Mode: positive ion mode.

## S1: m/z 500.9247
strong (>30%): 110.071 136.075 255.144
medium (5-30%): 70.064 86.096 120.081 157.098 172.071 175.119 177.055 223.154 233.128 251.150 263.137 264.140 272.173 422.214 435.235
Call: By mass alone: 120.081 C8H10N+, 86.096 C5H12N+, 70.064 C4H8N+. Often a marker: 86.096 (leucine or isoleucine immonium), 70.064 (proline immonium); isomers are possible. RT 3.7 min.

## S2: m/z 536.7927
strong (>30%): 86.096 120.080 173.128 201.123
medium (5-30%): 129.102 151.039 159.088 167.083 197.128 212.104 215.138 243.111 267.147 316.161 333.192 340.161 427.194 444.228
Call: By mass alone: 86.096 C5H12N+. Often a marker: 86.096 (leucine or isoleucine immonium); isomers are possible. RT 3.7 min.

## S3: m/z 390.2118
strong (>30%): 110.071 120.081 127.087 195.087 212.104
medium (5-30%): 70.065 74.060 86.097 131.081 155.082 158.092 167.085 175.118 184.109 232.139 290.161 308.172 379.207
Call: By mass alone: 131.081 C5H11N2O2+, 86.097 C5H12N+, 74.060 C3H8NO+, 70.065 C4H8N+. Often a marker: 86.097 (leucine or isoleucine immonium), 70.065 (proline immonium); isomers are possible. RT 3.7 min.

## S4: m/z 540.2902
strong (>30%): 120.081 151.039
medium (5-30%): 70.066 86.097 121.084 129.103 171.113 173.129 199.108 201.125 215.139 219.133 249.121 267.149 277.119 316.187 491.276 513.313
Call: By mass alone: 86.097 C5H12N+, 70.066 C4H8N+. Often a marker: 86.097 (leucine or isoleucine immonium); isomers are possible. RT 3.7 min.

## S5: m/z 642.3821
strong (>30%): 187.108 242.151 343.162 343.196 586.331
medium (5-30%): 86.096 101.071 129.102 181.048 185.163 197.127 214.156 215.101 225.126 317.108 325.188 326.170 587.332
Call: Ion C29H52N7O9+, likely [M+H]+ of C29H51N7O9; structure open. A better scan would help confirm this. RT 3.8 min.
Peaks: 343.162: C14H23N4O6+ | 242.151: C11H20N3O3+ | 215.101: C4H15N4O6+ | 214.156: C10H20N3O2+ | 187.108: C8H15N2O3+ | 129.102: C6H13N2O+ | 101.071: C4H9N2O+ | 86.096: C5H12N+

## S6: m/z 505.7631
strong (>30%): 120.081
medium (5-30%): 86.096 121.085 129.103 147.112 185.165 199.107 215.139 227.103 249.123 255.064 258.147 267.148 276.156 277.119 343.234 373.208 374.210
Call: By mass alone: 86.096 C5H12N+. RT 3.8 min.

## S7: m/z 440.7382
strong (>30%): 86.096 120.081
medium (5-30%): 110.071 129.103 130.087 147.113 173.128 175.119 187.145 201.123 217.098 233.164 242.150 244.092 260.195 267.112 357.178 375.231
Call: By mass alone: 86.096 C5H12N+. Often a marker: 86.096 (leucine or isoleucine immonium); isomers are possible. RT 3.8 min.

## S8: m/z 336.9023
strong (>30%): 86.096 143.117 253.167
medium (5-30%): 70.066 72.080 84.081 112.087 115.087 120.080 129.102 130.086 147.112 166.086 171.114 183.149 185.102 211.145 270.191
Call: By mass alone: 115.087 C5H11N2O+, 86.096 C5H12N+, 84.081 C5H10N+, 72.080 C4H10N+, 70.066 C4H8N+. Often a marker: 86.096 (leucine or isoleucine immonium), 84.081 (lysine or pipecolate immonium); isomers are possible. RT 3.8 min.

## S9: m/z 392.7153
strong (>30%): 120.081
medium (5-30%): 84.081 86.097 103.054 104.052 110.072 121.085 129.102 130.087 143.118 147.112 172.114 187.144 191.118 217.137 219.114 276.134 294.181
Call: By mass alone: 86.097 C5H12N+, 84.081 C5H10N+. RT 3.8 min.

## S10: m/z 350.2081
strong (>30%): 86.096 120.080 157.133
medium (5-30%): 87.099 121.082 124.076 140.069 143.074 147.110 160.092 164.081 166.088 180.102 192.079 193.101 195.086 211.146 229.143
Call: [M+H]+ of C18H27N3O4; a weak lead is Ile-Ala-Phe, CCC(C)C(N)C(=O)NC(C)C(=O)NC(Cc1ccccc1)C(=O)O or something close to it. Class: Polypeptides. RT 3.8 min.
Structure candidates for C18H27N3O4 [M+H]+, most likely first: Ile-Ala-Phe, CCC(C)C(N)C(=O)NC(C)C(=O)NC(Cc1ccccc1)C(=O)O (0.69) | Leu-Ala-Phe, CC(C)CC(N)C(=O)NC(C)C(=O)NC(Cc1ccccc1)C(=O)O (0.06) | something else (0.25)
Peaks: 229.143: C12H21O4+ | 211.146: C16H19+ | 193.101: C15H13+ | 192.079: C14H10N+ | 180.102: C10H14NO2+ | 166.088: C9H12NO2+ | 164.081: C8H10N3O+ | 157.133: C8H17N2O+ | 140.069: C7H10NO2+ | 124.076: C7H10NO+ | 120.080: C8H10N+ | 86.096: C5H12N+

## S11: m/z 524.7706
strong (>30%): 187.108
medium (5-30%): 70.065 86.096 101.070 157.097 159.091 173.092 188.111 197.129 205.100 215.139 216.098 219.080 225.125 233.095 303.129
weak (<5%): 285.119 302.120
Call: By mass alone: 101.070 C4H9N2O+, 86.096 C5H12N+, 70.065 C4H8N+. RT 3.8 min.

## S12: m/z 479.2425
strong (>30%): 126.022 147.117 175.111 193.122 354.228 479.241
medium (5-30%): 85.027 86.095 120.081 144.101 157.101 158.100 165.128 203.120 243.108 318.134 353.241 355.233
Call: By mass alone: 86.095 C5H12N+. Often a marker: 86.095 (leucine or isoleucine immonium); isomers are possible. RT 3.9 min.

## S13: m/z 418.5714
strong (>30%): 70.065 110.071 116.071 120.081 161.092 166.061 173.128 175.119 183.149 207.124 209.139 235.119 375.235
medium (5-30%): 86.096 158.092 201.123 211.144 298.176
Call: By mass alone: 116.071 C5H10NO2+, 86.096 C5H12N+, 70.065 C4H8N+. Often a marker: 86.096 (leucine or isoleucine immonium), 70.065 (proline immonium); isomers are possible. RT 3.9 min.

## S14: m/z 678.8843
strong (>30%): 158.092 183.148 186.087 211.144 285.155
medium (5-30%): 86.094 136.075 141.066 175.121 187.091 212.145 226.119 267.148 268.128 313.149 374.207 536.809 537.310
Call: Unassigned. RT 3.9 min.

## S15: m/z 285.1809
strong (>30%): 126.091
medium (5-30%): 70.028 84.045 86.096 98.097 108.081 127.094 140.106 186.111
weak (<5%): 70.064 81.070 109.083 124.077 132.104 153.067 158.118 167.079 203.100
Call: Ion C14H25N2O4+, likely [M+H]+ of C14H24N2O4; structure open. Class: Carboxylic acids and derivatives. RT 3.9 min.
Peaks: 186.111: C9H16NO3+ | 158.118: C8H16NO2+ | 140.106: C8H14NO+ | 126.091: C7H12NO+ | 108.081: C7H10N+ | 98.097: C6H12N+ | 86.096: C5H12N+ | 84.045: C4H6NO+ | 81.070: C6H9+ | 70.028: C3H4NO+

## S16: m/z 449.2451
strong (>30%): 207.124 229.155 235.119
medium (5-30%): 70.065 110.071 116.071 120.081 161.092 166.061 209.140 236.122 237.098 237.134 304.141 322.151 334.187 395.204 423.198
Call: Probably not a sample metabolite as such: magnesium adduct ion, MgC17H37N4O8+. RT 3.9 min.

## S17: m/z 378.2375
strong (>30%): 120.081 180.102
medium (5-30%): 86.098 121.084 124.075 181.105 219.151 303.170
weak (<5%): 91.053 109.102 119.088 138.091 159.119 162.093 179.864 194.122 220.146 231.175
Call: Ion C20H32N3O4+, likely [M+H]+ of C20H31N3O4; structure open. RT 3.9 min.
Structure candidates for C20H31N3O4 [M+H]+, most likely first: Phe-Val-Ile, CCC(C)C(NC(=O)C(NC(=O)C(N)Cc1ccccc1)C(C)C)C(=O)O (0.08) | Phe-Val-Leu, CC(C)CC(NC(=O)C(NC(=O)C(N)Cc1ccccc1)C(C)C)C(=O)O (0.05) | Phe-Ile-Val, CCC(C)C(NC(=O)C(N)Cc1ccccc1)C(=O)NC(C(=O)O)C(C)C (0.03) | something else (0.84)
Peaks: 303.170: C17H23N2O3+ | 219.151: C13H19N2O+ | 180.102: C10H14NO2+ | 124.075: C7H10NO+ | 120.081: C8H10N+ | 86.098: C5H12N+

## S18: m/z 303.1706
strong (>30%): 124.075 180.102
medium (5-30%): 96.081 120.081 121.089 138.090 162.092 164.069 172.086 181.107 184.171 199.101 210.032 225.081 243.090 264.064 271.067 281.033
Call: Ion formula C17H23N2O3+; adduct and structure open. A better scan would help confirm this. RT 4.0 min.
Peaks: 180.102: C10H14NO2+ | 164.069: C9H10NO2+ | 162.092: C10H12NO+ | 124.075: C7H10NO+ | 120.081: C8H10N+ | 96.081: C6H10N+

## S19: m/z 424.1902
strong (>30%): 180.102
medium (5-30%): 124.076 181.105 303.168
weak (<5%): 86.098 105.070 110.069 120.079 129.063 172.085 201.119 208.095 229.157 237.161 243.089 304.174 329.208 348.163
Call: Formula candidates: C20H30N3O5S+ (score 0.10, explains 92%). RT 4.0 min.

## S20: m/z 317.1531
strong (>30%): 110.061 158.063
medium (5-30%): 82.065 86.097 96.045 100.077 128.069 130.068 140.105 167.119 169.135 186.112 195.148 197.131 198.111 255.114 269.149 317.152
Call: Best ion formula, uncertain: C14H25N2O4S+. RT 4.0 min.
Peaks: 317.152: C14H25N2O4S+ precursor | 269.149: C13H21N2O4+ | 255.114: C12H19N2O2S+ | 198.111: C10H16NO3+ | 195.148: C11H19N2O+ | 186.112: C9H16NO3+ | 169.135: C9H17N2O+ | 167.119: C9H15N2O+ | 158.063: C7H12NOS+ | 130.068: C6H12NS+ | 110.061: C6H8NO+ | 100.077: C5H10NO+ | 96.045: C5H6NO+ | 86.097: C5H12N+ | 82.065: C5H8N+

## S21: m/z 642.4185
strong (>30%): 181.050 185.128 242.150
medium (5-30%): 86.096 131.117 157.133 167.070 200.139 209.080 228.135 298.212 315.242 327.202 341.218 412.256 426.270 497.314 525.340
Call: Ion C30H56N7O8+, likely [M+H]+ of C30H55N7O8; structure open. Class: Carboxylic acids and derivatives. A better scan would help confirm this. RT 4.0 min.
Peaks: 412.256: C19H34N5O5+ | 315.242: C20H31N2O+ | 242.150: C11H20N3O3+ | 228.135: C10H18N3O3+ | 200.139: C9H18N3O2+ | 185.128: C9H17N2O2+ | 167.070: C9H11O3+ | 157.133: C8H17N2O+ | 131.117: C6H15N2O+ | 86.096: C5H12N+

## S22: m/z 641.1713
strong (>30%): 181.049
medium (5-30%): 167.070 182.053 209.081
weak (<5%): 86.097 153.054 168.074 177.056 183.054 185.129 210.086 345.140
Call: Best ion formula, uncertain: C28H33O17+. RT 4.0 min.
Peaks: 209.081: C11H13O4+ | 181.049: C9H9O4+ | 167.070: C9H11O3+

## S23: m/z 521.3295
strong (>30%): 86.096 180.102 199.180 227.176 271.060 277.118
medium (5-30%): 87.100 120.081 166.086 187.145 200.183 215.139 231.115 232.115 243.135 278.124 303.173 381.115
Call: Best ion formula, uncertain: C27H45N4O6+. A better scan would help confirm this. RT 4.1 min.
Peaks: 303.173: C17H23N2O3+ | 277.118: C14H17N2O4+ | 243.135: C11H19N2O4+ | 227.176: C12H23N2O2+ | 215.139: C10H19N2O3+ | 199.180: C11H23N2O+ | 187.145: C9H19N2O2+ | 180.102: C10H14NO2+ | 166.086: C9H12NO2+ | 120.081: C8H10N+ | 86.096: C5H12N+

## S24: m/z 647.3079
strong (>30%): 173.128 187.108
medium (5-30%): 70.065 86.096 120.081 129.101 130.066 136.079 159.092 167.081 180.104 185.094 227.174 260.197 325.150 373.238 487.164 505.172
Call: By mass alone: 130.066 C9H8N+, 86.096 C5H12N+, 70.065 C4H8N+. Often a marker: 86.096 (leucine or isoleucine immonium), 70.065 (proline immonium); isomers are possible. RT 4.1 min.

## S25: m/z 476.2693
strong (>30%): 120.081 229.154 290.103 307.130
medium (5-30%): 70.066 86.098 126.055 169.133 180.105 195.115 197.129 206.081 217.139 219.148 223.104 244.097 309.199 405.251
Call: By mass alone: 120.081 C8H10N+, 70.066 C4H8N+. Often a marker: 120.081 (phenylalanine immonium), 70.066 (proline immonium); isomers are possible. RT 4.1 min.

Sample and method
Organism or sample type: Acinonyx jubatus
Acquired on: maXis
Treatment: original diet (Special Beef)
Method: C18 positive ESI maXis
Health: healthy
Material: feces
Title: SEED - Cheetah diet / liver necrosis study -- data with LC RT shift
